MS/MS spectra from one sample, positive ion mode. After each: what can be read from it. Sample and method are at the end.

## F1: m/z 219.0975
84.0444 80.6% C4H6NO+ (C4H9NO4 lost), 90.0549 100.0% C3H8NO2+ (C5H7NO3 lost), 128.0705 6.4% C6H10NO2+ (C2H5NO3 lost), 128.1068 3.1%, 130.0497 48.2% C5H8NO3+ (C3H7NO2 lost), 156.0654 57.6% C7H10NO3+ (CH5NO2 lost), 202.0707 33.0% C8H12NO5+ (NH3 lost), 219.0973 16.0% C8H15N2O5+ precursor
Assignment: Likely gamma-glutamyl-beta-alanine, NC(CCC(=O)NCCC(=O)O)C(=O)O (C8H14N2O5, [M+H]+). (p = 0.77). Retention time: 30 s.
Structure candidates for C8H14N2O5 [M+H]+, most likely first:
- 0.77 gamma-glutamyl-beta-alanine, NC(CCC(=O)NCCC(=O)O)C(=O)O
- 0.04 CC(NC(=O)CCC(N)C(=O)O)C(=O)O
- 0.19 none of these

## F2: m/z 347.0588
108.9820 1.9%, 127.0001 7.7% C3H4NaO4+, 139.0363 4.0% C5H8NaO3+, 169.0106 3.5% C5H6NaO5+ (C6H10O6 lost), 176.1185 4.9%, 186.1128 2.3%, 261.0576 4.7% C8H14NaO8+ (C3H2O3 lost), 271.0424 22.7% C9H12NaO8+ (C2H4O3 lost), 285.0571 3.2% C10H14NaO8+ (CH2O3 lost), 287.0370 4.0% C9H12NaO9+ (C2H4O2 lost)
303.0690 20.0% C10H16NaO9+ (CO2 lost), 305.7555 2.3%, 315.0314 60.7% C10H12NaO10+ (CH4O lost), 347.0585 100.0% C11H16NaO11+ precursor
Assignment: Best ion formula, uncertain: C11H16NaO11+. (p = 0.70). Retention time: 34 s.

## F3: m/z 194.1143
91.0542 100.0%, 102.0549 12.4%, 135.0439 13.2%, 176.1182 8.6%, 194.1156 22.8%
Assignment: By mass alone: 102.0549 C4H8NO2+. Retention time: 35 s.

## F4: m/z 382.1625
84.0445 11.4% C4H6NO+, 85.0284 7.6% C4H5O2+, 88.0757 52.9% C4H10NO+, 90.0548 4.5% C3H8NO2+, 101.0710 8.5% C4H9N2O+, 107.0490 100.0% C7H7O+, 130.0497 67.3% C5H8NO3+, 147.0760 40.2% C5H11N2O3+, 202.1074 8.9% C9H16NO4+ (C8H8N2O3 lost), 213.0860 3.5%
220.1177 17.9% C9H18NO5+ (C8H6N2O2 lost), 241.0819 3.7%, 250.1271 6.1% C10H20NO6+ (C7H4N2O lost), 253.1180 43.1% C12H17N2O4+ (C5H7NO3 lost)
Assignment: Best ion formula, uncertain: C17H24N3O7+. (p = 0.75). Retention time: 36 s.

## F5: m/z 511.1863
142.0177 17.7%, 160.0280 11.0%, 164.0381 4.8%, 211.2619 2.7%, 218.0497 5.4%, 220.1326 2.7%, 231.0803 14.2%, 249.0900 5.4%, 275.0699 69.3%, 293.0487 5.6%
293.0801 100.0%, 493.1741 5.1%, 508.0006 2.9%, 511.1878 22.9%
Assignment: Formula candidates: C25H32N2NaO6S+, score 0.26. Retention time: 71 s.

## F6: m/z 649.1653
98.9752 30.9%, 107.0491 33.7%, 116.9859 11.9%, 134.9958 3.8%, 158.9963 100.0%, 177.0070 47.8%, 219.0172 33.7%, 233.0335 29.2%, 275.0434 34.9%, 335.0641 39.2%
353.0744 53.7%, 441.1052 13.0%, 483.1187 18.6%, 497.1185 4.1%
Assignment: Formula candidates: C23H39O17P2+, score 0.51. Assuming C23H39O17P2+: main product ions: 483.1187 C18H29O11P2+, 441.1052 C16H27O10P2+, 353.0744 C9H23O10P2+, 335.0641 C9H21O9P2+, 275.0434 C7H17O7P2+, 233.0335 C5H15O6P2+, 219.0172 C4H13O6P2+, 177.0070 C2H11O5P2+, 158.9963 C2H9O4P2+, 116.9859 H7O3P2+, 107.0491 C7H7O+. Retention time: 85 s.

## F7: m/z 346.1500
85.0284 100.0% C4H5O2+, 91.0388 6.2% C3H7O3+, 97.0282 12.4% C5H5O2+, 107.0491 72.9% C7H7O+, 127.0388 36.3% C6H7O3+, 145.0490 40.8% C6H9O4+, 149.0601 42.6% C9H9O2+ (C6H15NO6 lost), 167.0695 7.1% C9H11O3+ (C6H13NO5 lost), 173.0598 5.5% C11H9O2+ (C4H15NO6 lost), 180.0870 9.8% C6H14NO5+ (C9H10O3 lost)
215.0693 5.9% C13H11O3+ (C2H13NO5 lost), 252.7576 6.0%, 334.7424 5.7%
Assignment: Tentatively O=C(O)CCc1ccc(OC2OC(CO)C(O)C(O)C2O)cc1 or a related isomer (C15H20O8, [M+NH4]+). Likely class: Organooxygen compounds. (p = 0.59). Retention time: 86 s.
Structure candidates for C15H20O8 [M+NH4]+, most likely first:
- 0.59 O=C(O)CCc1ccc(OC2OC(CO)C(O)C(O)C2O)cc1
- 0.11 COC(=O)Cc1ccc(OC2OC(CO)C(O)C(O)C2O)cc1
- 0.04 Dihydromelilotoside, O=C(O)CCc1ccccc1OC1OC(CO)C(O)C(O)C1O
- 0.26 none of these

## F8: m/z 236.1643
91.0542 85.1% C7H7+ (C7H15NO2 lost), 101.0596 8.5% C5H9O2+ (C9H13N lost), 136.1118 4.1% C9H14N+ (C5H8O2 lost), 144.1018 24.8% C7H14NO2+ (C7H8 lost), 159.0650 17.2%, 236.1643 100.0% C14H22NO2+ precursor
Assignment: Likely formula C14H22NO2 ([M]+, ion C14H22NO2+). (p = 0.71). Retention time: 91 s.
Structure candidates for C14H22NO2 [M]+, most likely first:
- 0.17 C[N+](C)(CCCCC(=O)O)Cc1ccccc1 (in silico)
- 0.83 none of these

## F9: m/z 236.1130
91.0540 15.4% C7H7+ (C2H11NO6 lost), 117.0540 2.1%, 144.1382 2.3%, 159.0650 100.0% C7H11O4+ (C2H7NO2 lost), 177.0542 2.1%
Assignment: Likely triacetin, CC(=O)OCC(COC(C)=O)OC(C)=O (C9H14O6, [M+NH4]+). (p = 0.88). Retention time: 115 s.
Structure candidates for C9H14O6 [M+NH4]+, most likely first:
- 0.88 triacetin, CC(=O)OCC(COC(C)=O)OC(C)=O
- 0.04 1,1-diacetyloxypropan-2-yl acetate, CC(=O)OC(C)C(OC(C)=O)OC(C)=O
- 0.08 none of these

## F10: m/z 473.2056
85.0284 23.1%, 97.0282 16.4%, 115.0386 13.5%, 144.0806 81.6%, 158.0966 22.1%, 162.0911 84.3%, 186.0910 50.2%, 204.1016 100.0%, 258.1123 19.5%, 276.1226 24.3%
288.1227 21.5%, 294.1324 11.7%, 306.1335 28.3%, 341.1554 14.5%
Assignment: By mass alone: 158.0966 C11H12N+, 144.0806 C10H10N+, 115.0386 C5H7O3+, 97.0282 C5H5O2+, 85.0284 C4H5O2+. Formula candidates: C20H33N4O7S+, score 0.10. Retention time: 137 s.

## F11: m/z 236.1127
87.0440 2.7%, 150.1274 10.1%, 159.0650 100.0% C7H11O4+ (C2H7NO2 lost)
Assignment: [M+NH4]+ of C9H14O6; best candidate, uncertain: triacetin, CC(=O)OCC(COC(C)=O)OC(C)=O. (p = 0.56). Retention time: 145 s.
Structure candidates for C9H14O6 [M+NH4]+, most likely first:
- 0.56 triacetin, CC(=O)OCC(COC(C)=O)OC(C)=O
- 0.44 none of these

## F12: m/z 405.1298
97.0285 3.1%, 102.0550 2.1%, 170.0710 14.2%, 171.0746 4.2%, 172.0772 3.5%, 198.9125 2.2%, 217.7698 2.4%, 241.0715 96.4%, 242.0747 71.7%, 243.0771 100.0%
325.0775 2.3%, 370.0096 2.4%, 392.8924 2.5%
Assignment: Losses from the precursor: C6H10O5 to 243.0771. By mass alone: 170.0710 C10H8N3+. Retention time: 152 s.

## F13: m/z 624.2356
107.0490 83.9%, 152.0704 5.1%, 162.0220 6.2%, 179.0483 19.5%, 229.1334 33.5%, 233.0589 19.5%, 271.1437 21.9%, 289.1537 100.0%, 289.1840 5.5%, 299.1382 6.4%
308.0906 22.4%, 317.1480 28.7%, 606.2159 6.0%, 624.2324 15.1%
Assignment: By mass alone: 152.0704 C8H10NO2+, 107.0490 C7H7O+. Retention time: 152 s.

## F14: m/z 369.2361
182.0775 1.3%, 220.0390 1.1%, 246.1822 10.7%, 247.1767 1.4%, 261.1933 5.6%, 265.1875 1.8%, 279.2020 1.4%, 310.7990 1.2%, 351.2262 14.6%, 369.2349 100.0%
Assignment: Losses from the precursor: H2O to 351.2262. Formula candidates: C17H34N2NaO5+, score 0.15. Retention time: 169 s.

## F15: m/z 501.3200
95.0854 72.7% C7H11+, 113.0959 100.0% C7H13O+, 123.0808 15.2% C8H11O+, 140.0034 18.2%, 145.1006 25.3% C11H13+, 147.1162 25.0% C11H15+, 163.1106 20.7% C11H15O+, 189.1274 20.5% C13H17O+, 241.1590 18.1% C17H21O+, 317.3809 17.6%
324.3213 19.0%, 378.2660 20.0%, 405.3419 19.4%, 465.2962 19.1%
Assignment: Best ion formula, uncertain: C30H45O6+. Likely class: Steroids and steroid derivatives. (p = 0.85). Retention time: 184 s.
Structure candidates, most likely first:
- 0.30 Cucurbitacin R, CC(C)(O)CCC(=O)C(C)(O)C1C(O)CC2(C)C3CC=C4C(CC(O)C(=O)C4(C)C)C3(C)C(=O)CC12C as [M+H-H2O]+
- 0.16 Tetrahydroisocucurbitacin I, CC(C)(O)CCC(=O)C(C)(O)C1C(O)CC2(C)C3CC=C4C(CC(=O)C(O)C4(C)C)C3(C)C(=O)CC12C as [M+H-H2O]+
- 0.03 CC(C)C=CC(=O)C(C)(O)C1C(O)CC2(C)C3CC=C4C(CC(O)C(=O)C4(C)C)C3(C)C(=O)CC12C as [M+H]+
- 0.51 none of these

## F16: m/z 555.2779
117.9967 2.0%, 154.1777 2.0%, 203.0504 2.2%, 275.0725 3.0%, 333.0792 25.0% C11H18NaO10+, 335.0941 100.0% C11H20NaO10+, 555.2776 93.4% C26H44NaO11+ precursor
Assignment: Likely formula C26H44O11 ([M+Na]+, ion C26H44NaO11+). (p = 0.87). Retention time: 187 s.

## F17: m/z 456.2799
85.0284 100.0% C4H5O2+, 87.0440 2.5%, 97.0284 66.0% C5H5O2+, 99.0439 3.6%, 109.0283 10.4% C6H5O2+, 115.0388 33.0% C5H7O3+, 127.0387 46.4% C6H7O3+, 133.0493 32.4% C5H9O4+, 145.0493 69.1% C6H9O4+, 163.0600 10.9% C6H11O5+
193.0496 2.8%, 223.0591 2.4%, 241.0704 7.7% C11H13O6+, 259.0810 7.5%
Assignment: Tentatively CCCCCCCCOC1OC(COC2OC(C)C(O)C(O)C2O)C(O)C(O)C1O or a related isomer (C20H38O10, [M+NH4]+). Likely class: Fatty Acyls. (p = 0.52). Retention time: 212 s.

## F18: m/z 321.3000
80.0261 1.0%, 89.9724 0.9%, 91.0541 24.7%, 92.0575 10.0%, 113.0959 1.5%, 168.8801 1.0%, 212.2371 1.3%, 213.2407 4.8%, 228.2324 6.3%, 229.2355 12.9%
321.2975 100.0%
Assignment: By mass alone: 113.0959 C7H13O+, 91.0541 C7H7+. Retention time: 251 s.

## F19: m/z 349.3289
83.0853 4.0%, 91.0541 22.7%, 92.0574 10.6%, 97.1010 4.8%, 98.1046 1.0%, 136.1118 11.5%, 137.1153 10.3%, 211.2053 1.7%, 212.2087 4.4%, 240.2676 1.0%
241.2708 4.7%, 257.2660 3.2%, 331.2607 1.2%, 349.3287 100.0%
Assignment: Best ion formula, uncertain: C23H42NO+. What was isolated is the M+1 isotope of that ion. (p = 0.85). Retention time: 302 s.

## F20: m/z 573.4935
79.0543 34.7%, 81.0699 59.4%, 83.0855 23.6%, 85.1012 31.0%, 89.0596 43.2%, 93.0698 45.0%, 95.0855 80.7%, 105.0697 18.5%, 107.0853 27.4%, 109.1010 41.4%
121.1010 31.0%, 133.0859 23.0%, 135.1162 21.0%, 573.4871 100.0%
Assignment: By mass alone: 135.1162 C10H15+, 133.0859 C6H13O3+, 121.1010 C9H13+, 109.1010 C8H13+, 107.0853 C8H11+, 105.0697 C8H9+, 95.0855 C7H11+, 93.0698 C7H9+, 89.0596 C4H9O2+, 85.1012 C6H13+, 83.0855 C6H11+, 81.0699 C6H9+, 79.0543 C6H7+. Retention time: 309 s.

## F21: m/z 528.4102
85.1012 15.2% C6H13+, 89.0596 100.0% C4H9O2+, 117.0916 4.9% C6H13O2+, 133.0854 49.3% C6H13O3+, 177.1118 6.6% C8H17O4+, 201.8437 3.8%, 229.2167 5.1% C14H29O2+, 265.1163 4.0%, 340.8568 3.7%, 371.2291 3.9%
398.4267 3.7%, 427.9584 4.5%, 428.1231 4.2%, 511.3835 6.9% C26H55O9+ (NH3 lost)
Assignment: Tentatively CCCCCCCCCCOCCOCCOCCOCCOCCOCCOCCOCCO or a related isomer (C26H54O9, [M+NH4]+). Likely class: Organooxygen compounds. (p = 0.68). Retention time: 310 s.
Structure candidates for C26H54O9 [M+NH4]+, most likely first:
- 0.68 CCCCCCCCCCOCCOCCOCCOCCOCCOCCOCCOCCO
- 0.32 none of these

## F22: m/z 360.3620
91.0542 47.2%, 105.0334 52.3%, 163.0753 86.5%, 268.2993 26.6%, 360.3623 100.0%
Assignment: Composition C25H46N+; not identified further. Retention time: 315 s.

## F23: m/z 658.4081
79.0545 10.8% C6H7+, 81.0700 33.0% C6H9+, 89.0597 5.0%, 91.0540 4.6% C7H7+, 93.0699 11.6% C7H9+, 95.0854 31.2% C7H11+, 107.0855 5.5% C8H11+, 121.1012 10.5% C9H13+, 135.1168 4.9% C10H15+, 147.1165 12.6% C11H15+
165.1270 8.7% C11H17O+, 208.1698 14.9% C13H22NO+, 517.3880 100.0% C32H53O5+ (C2H8NO4P lost), 640.3947 10.2% C34H59NO8P+ (H2O lost)
Assignment: Best ion formula, uncertain: C34H61NO9P+. Retention time: 323 s.

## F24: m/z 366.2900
83.0856 1.5%, 91.0542 71.9% C7H7+, 136.1119 1.5%, 238.2527 12.1% C16H32N+ (C7H9Cl lost), 240.2684 9.9% C16H34N+ (C7H7Cl lost), 274.2293 21.7% C16H33ClN+ (C7H8 lost), 330.3151 12.7% C23H40N+ (HCl lost), 366.2920 100.0% C23H41ClN+ precursor
Assignment: Likely formula C23H41ClN ([M]+, ion C23H41ClN+). (p = 0.87). Retention time: 325 s.
Structure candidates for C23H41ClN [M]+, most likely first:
- 0.11 CCCCCCCCCCCCCC(Cl)[N+](C)(C)Cc1ccccc1 (in silico)
- 0.04 CCCCCCCCCCCCC(Cl)C[N+](C)(C)Cc1ccccc1 (in silico)
- 0.85 none of these

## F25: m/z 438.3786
89.0597 100.0%, 133.0858 72.5%, 151.0962 6.0% C6H15O4+, 177.1117 11.2%, 195.1222 4.2% C8H19O5+, 239.1487 62.4% C10H23O6+ (C13H29N lost), 421.3507 2.4%
Assignment: Likely formula C23H48O6 ([M+NH4]+, ion C23H52NO6+). (p = 0.89). Retention time: 334 s.
Structure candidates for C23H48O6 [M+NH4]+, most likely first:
- 0.20 2-[2-[2-[2-(2-tridecoxyethoxy)ethoxy]ethoxy]ethoxy]ethanol, CCCCCCCCCCCCCOCCOCCOCCOCCOCCO
- 0.11 CCCCCCCCCCCC(C)OCCOCCOCCOCCOCCO (in silico)
- 0.69 none of these

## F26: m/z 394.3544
89.0597 61.3%, 91.0541 83.1% C7H7+, 133.0858 13.5%, 155.1517 6.7%, 195.1226 17.2% C8H19O5+ (C13H29N lost), 219.8129 7.5%, 266.2842 42.2% C18H36N+ (C3H12O5 lost), 289.8148 7.9%, 358.3478 100.0%, 377.3255 10.2% C21H45O5+ (NH3 lost)
Assignment: Best ion formula, uncertain: C21H48NO5+. This scan alone may not settle the call. (p = 0.80). Retention time: 337 s.

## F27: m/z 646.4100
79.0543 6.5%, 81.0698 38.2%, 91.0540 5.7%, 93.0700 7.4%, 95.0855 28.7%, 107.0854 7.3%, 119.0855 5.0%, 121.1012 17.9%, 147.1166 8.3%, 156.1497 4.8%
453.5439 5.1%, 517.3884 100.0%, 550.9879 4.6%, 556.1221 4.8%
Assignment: Formula candidates: C40H56NO6+, score 0.58. Assuming C40H56NO6+: peaks explained: 147.1166 C11H15+, 121.1012 C9H13+, 119.0855 C9H11+, 107.0854 C8H11+, 95.0855 C7H11+, 93.0700 C7H9+, 91.0540 C7H7+, 81.0698 C6H9+, 79.0543 C6H7+. Retention time: 354 s.

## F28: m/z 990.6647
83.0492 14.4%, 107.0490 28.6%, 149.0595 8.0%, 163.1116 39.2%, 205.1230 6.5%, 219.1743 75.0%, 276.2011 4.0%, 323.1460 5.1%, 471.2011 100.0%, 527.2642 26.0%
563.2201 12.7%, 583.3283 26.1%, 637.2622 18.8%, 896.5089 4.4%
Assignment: By mass alone: 163.1116 C11H15O+, 107.0490 C7H7O+, 83.0492 C5H7O+. Retention time: 366 s.

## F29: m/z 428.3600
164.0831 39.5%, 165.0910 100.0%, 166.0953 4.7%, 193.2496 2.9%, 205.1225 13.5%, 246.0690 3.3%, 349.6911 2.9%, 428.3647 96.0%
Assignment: Unassigned. Retention time: 393 s.

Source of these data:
Source: Cucumis melo
Acquired on: Q Exactive
This injection: treatment: Bacillus velezensis FZB42; time: 5 days; genotype: pps mutant; material: root, start section
Title: bacterized roots
